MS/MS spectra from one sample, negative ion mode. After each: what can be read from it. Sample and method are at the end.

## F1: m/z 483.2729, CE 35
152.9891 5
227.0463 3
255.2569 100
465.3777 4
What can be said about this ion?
Best ion formula, uncertain: C22H44O9P-. A better scan would help confirm this. Some main peaks are unassigned, so the spectrum may be mixed. tR 90.4 min.

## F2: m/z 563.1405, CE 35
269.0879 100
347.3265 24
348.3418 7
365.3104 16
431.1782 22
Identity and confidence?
Ion C26H27O14-, likely [M-H]- of C26H28O14; structure open. A better scan would help confirm this. tR 89.7 min.
Peaks:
  269.0879 = C9H17O9-
Structure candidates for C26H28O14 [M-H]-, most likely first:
  0.24 Apiin, O=c1cc(-c2ccc(O)cc2)oc2cc(OC3OC(CO)C(O)C(O)C3OC3OCC(O)(CO)C3O)cc(O)c12
  0.04 O=c1cc(-c2ccc(O)cc2)oc2cc(OC3OC(CO)C(OC4OCC(O)(CO)C4O)C(O)C3O)cc(O)c12
  0.03 lucidin 3-O-beta-primveroside, O=C1c2ccccc2C(=O)c2c1cc(OC1OC(COC3OCC(O)C(O)C3O)C(O)C(O)C1O)c(CO)c2O
  0.03 O=c1cc(-c2ccc(OC3OC(CO)C(OC4OC(CO)C(O)C4O)C(O)C3O)cc2)oc2cc(O)cc(O)c12
  0.66 none of these

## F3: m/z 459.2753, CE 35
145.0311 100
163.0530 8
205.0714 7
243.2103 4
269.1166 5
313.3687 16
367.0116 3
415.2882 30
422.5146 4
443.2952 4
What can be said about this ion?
Best ion formula, uncertain: C27H39O6-. Some main peaks are unassigned, so the spectrum may be mixed. tR 89.9 min.

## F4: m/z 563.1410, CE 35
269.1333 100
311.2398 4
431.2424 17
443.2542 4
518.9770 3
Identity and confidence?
The ion is C26H27O14-. A better scan would help confirm this. tR 88.6 min.
Peaks:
  269.1333 = C21H17-
Structure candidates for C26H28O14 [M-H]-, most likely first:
  0.23 Schaftoside, O=c1cc(-c2ccc(O)cc2)oc2c(C3OCC(O)C(O)C3O)c(O)c(C3OC(CO)C(O)C(O)C3O)c(O)c12
  0.04 Apiin, O=c1cc(-c2ccc(O)cc2)oc2cc(OC3OC(CO)C(O)C(O)C3OC3OCC(O)(CO)C3O)cc(O)c12
  0.73 none of these

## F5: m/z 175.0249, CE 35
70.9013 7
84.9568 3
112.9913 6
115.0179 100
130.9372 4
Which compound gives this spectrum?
Reads as inorganic or metal-containing ion. A better scan would help confirm this. The spectrum may be mixed. tR 88.5 min.

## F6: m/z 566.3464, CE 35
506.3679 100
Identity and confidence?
Best ion formula, uncertain: C27H53NO9P-. A better scan would help confirm this. tR 90.1 min.

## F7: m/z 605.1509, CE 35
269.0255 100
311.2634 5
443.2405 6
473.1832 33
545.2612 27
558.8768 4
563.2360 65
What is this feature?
Best ion formula, uncertain: C28H29O15-. A better scan would help confirm this. tR 89.1 min.
Peaks:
  473.1832 = C25H29O9-

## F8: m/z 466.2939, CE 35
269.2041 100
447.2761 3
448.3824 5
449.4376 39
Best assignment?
A weak lead: LPC 14:0, C22H46NO7P, [M-H]-. tR 89.0 min.

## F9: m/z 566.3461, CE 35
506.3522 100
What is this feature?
Best ion formula, uncertain: C27H53NO9P-. A better scan would help confirm this. Some main peaks are unassigned, so the spectrum may be mixed. tR 89.3 min.

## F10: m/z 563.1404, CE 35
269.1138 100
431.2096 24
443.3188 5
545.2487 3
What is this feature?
The ion is C26H27O14-. A better scan would help confirm this. Some main peaks are unassigned, so the spectrum may be mixed. tR 90.7 min.

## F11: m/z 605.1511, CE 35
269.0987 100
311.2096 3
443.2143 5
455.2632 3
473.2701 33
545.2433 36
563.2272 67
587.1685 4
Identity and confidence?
Best ion formula, uncertain: C28H29O15-. A better scan would help confirm this. Some main peaks are unassigned, so the spectrum may be mixed. tR 90.9 min.

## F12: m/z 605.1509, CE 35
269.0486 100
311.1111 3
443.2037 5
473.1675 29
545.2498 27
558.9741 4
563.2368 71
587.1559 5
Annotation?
The ion is C28H29O15-. A better scan would help confirm this. Some main peaks are unassigned, so the spectrum may be mixed. tR 88.6 min.

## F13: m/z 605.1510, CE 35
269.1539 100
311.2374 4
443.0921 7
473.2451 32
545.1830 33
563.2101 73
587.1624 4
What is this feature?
Best ion formula, uncertain: C28H29O15-. A better scan would help confirm this. Some main peaks are unassigned, so the spectrum may be mixed. tR 89.9 min.

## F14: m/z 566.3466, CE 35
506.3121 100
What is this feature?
Best ion formula, uncertain: C27H53NO9P-. A better scan would help confirm this. Some main peaks are unassigned, so the spectrum may be mixed. tR 90.2 min.

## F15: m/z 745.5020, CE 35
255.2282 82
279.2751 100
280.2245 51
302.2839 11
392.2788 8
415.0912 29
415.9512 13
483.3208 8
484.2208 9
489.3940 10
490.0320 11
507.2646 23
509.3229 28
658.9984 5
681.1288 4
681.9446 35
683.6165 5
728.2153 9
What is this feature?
Best ion formula, uncertain: C40H74O10P-. Some main peaks are unassigned, so the spectrum may be mixed. tR 89.5 min.

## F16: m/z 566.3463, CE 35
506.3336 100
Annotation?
Best ion formula, uncertain: C27H53NO9P-. A better scan would help confirm this. tR 89.8 min.

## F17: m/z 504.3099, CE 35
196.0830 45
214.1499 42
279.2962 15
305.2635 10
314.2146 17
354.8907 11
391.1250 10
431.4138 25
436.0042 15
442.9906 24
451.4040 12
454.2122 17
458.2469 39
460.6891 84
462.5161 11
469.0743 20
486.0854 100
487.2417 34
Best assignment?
Best ion formula, uncertain: C25H47NO7P-. A better scan would help confirm this. Some main peaks are unassigned, so the spectrum may be mixed. tR 88.7 min.

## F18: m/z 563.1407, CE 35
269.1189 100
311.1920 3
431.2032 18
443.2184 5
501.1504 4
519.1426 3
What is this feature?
Best ion formula, uncertain: C26H27O14-. A better scan would help confirm this. tR 89.1 min.
Peaks:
  269.1189 = C17H17O3-
Structure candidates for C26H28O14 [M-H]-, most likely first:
  0.15 Apiin, O=c1cc(-c2ccc(O)cc2)oc2cc(OC3OC(CO)C(O)C(O)C3OC3OCC(O)(CO)C3O)cc(O)c12
  0.85 none of these

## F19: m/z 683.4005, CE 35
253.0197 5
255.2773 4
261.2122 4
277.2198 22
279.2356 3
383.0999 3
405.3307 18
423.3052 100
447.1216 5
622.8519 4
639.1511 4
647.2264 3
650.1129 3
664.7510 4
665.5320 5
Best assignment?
Best ion formula, uncertain: C36H59O12-. A better scan would help confirm this. Some main peaks are unassigned, so the spectrum may be mixed. tR 89.8 min.

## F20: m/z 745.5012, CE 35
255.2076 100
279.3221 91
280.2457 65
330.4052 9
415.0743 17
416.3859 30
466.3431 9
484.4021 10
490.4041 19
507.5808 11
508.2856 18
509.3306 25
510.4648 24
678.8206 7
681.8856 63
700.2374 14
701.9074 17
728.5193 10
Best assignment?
Best ion formula, uncertain: C40H74O10P-. A better scan would help confirm this. Some main peaks are unassigned, so the spectrum may be mixed. tR 89.1 min.

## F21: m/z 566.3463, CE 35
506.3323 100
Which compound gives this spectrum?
The ion is C27H53NO9P-. A better scan would help confirm this. tR 89.7 min.

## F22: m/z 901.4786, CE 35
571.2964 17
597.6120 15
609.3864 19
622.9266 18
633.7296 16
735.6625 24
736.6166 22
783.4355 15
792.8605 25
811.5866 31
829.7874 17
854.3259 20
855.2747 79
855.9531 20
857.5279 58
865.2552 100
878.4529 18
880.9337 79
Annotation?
Best ion formula, uncertain: C45H73O18-. A better scan would help confirm this. Some main peaks are unassigned, so the spectrum may be mixed. tR 89.2 min.

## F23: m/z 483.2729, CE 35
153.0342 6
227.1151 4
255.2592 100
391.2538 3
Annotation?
Best ion formula, uncertain: C22H44O9P-. A better scan would help confirm this. Some main peaks are unassigned, so the spectrum may be mixed. tR 90.8 min.

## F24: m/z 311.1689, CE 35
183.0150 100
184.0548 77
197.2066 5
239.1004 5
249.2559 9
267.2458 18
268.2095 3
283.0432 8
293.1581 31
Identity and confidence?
Best ion formula, uncertain: C17H27O3S-. A better scan would help confirm this. tR 88.5 min.

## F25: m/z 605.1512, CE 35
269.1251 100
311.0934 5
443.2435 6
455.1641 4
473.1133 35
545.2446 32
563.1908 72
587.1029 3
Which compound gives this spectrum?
Best ion formula, uncertain: C28H29O15-. A better scan would help confirm this. tR 90.5 min.

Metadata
Listed for the study as a whole: Petroselinum crispum, blank sample
Instrument: LTQ-FT (Thermo Fisher Scientific)
Run details: tissue: shoot; organism: Petroselinum crispum; treatment: greenhouse grown; cultivar: Paramount
Data set: LC-MS analysis of parsley
